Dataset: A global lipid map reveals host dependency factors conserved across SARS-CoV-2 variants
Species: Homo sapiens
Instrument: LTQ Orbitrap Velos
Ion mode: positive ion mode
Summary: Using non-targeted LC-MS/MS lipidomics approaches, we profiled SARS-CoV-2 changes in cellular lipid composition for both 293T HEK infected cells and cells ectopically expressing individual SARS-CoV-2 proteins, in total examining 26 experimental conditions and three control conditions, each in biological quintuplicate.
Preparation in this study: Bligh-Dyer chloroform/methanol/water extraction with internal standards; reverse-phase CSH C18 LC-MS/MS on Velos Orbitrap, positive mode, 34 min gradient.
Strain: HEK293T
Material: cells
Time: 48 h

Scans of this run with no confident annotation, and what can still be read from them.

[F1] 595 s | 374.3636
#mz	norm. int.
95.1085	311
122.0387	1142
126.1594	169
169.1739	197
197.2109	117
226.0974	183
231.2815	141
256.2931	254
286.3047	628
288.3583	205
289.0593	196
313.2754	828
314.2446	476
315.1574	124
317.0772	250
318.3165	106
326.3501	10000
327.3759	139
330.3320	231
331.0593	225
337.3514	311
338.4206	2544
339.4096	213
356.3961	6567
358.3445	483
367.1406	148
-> Tentative composition C22H48NO3+. This ion alone may not settle the call. Some main peaks are unassigned, so the spectrum may be mixed.

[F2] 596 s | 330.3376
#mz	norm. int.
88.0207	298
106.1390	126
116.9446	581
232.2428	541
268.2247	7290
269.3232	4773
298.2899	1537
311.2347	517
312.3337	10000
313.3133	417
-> Tentative composition C20H44NO2+. Some main peaks are unassigned, so the spectrum may be mixed.

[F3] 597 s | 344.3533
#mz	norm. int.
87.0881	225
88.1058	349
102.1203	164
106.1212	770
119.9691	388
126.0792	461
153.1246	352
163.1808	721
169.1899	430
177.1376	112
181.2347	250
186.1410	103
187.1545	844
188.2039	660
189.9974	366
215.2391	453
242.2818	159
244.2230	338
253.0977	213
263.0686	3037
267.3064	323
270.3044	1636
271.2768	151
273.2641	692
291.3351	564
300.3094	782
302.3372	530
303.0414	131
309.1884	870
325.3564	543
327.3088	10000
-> Tentative composition C21H46NO2+. Some main peaks are unassigned, so the spectrum may be mixed.
